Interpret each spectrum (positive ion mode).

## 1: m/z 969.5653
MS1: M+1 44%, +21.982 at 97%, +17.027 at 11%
313.2753 1.00 "C19H37O3+"
449.2617 0.09
467.2712 0.12
485.2817 0.07
816.5070 0.07
Probably LPG 16:0, C22H45O9P, as [2M+H]+. This ion alone may not settle the call. Elutes at 2.3 min.

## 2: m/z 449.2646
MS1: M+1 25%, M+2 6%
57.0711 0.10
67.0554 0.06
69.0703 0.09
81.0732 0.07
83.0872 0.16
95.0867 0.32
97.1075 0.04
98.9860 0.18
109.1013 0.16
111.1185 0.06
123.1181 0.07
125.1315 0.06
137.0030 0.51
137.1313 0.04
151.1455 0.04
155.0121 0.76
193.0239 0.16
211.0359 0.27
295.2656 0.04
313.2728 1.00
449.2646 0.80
Fragments with one fitting formula: 123.1181 C9H15+, 111.1185 C8H15+, 95.0867 C7H11+, 83.0872 C6H11+, 69.0703 C5H9+, 67.0554 C5H7+, 57.0711 C4H9+. Formula: undetermined. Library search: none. Elutes at 2.3 min.

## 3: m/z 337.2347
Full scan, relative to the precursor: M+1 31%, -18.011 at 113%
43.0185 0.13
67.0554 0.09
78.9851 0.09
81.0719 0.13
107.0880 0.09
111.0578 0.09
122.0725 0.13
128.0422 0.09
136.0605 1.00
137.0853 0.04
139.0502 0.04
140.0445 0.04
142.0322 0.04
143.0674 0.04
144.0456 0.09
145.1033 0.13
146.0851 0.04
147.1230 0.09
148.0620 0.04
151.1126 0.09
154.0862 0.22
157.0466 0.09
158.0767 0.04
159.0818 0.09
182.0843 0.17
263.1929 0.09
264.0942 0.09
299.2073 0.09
Best ion formula, uncertain: C20H33O4+. This ion alone may not settle the call. Some main peaks are unassigned, so the spectrum may be mixed. Elutes at 2.4 min.

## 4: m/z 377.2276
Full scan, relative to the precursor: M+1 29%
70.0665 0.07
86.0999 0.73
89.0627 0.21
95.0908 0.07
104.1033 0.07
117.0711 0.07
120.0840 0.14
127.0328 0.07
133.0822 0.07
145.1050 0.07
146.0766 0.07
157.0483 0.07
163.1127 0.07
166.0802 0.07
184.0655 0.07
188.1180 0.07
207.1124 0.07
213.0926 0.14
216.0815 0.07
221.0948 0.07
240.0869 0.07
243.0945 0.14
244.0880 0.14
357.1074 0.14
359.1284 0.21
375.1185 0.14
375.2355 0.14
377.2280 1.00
Fragments with one fitting formula: 117.0711 C9H9+, 70.0665 C4H8N+. Formula: undetermined. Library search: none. Elutes at 2.4 min.

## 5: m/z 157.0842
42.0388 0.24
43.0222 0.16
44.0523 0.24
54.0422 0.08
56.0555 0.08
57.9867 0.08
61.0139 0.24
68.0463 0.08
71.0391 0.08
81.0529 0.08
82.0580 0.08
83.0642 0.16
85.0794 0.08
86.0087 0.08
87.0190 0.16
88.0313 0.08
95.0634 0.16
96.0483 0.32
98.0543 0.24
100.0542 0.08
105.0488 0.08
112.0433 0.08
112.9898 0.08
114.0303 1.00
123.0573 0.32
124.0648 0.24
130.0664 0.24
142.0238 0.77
Formula: undetermined. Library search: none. Elutes at 2.4 min.

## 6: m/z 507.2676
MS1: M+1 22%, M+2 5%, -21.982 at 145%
195.0048 1.00 "C3H9NaO6P+"
313.2728 0.40
507.2628 0.22
Probably LPG 16:0, C22H45O9P, as [M+Na]+. Elutes at 2.3 min.

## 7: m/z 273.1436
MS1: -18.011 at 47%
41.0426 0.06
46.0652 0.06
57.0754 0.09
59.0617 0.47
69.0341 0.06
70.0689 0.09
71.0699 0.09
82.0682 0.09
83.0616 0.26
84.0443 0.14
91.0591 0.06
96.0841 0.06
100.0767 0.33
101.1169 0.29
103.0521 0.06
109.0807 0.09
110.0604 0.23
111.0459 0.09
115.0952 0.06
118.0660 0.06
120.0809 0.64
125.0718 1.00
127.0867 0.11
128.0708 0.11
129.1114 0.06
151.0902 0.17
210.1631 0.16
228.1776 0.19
Mass differences fit C6H10O4 to 127.0867. Fragments with one fitting formula: 83.0616 C4H7N2+, 59.0617 C2H7N2+, 46.0652 C2H8N+. Tentative formulas, best first: C12H21N2O5+ 0.43. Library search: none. Elutes at 2.4 min.

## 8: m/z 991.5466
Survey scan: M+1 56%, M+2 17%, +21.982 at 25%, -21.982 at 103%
313.2753 0.07 "C19H37O3+"
507.2628 1.00
Probably LPG 16:0, C22H45O9P, as [2M+Na]+. This ion alone may not settle the call. Elutes at 2.3 min.

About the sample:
Species: Haliotis discus hannai
Instrument: ABI Sciex 5600 TripleTOF
Study design: Juvenile Pacific abalone were acclimated at 10 °C or 30 °C for 62 days, then exposed to acute 31 °C heat stress. Hepatopancreas metabolomes were compared before and after heat exposure to study metabolic adaptation to heat.
Sample: material: hepatopancreas; method: positive ion mode, HILIC; treatment: 31 °C acute heat for 3 hours; acclimation: 30 °C for 62 days; heat exposure: group H exposure to 31°C for 3hours
Title: Metabolomics Adaptation of Juvenile Pacific Abalone Haliotis discus hannai to Heat Stress
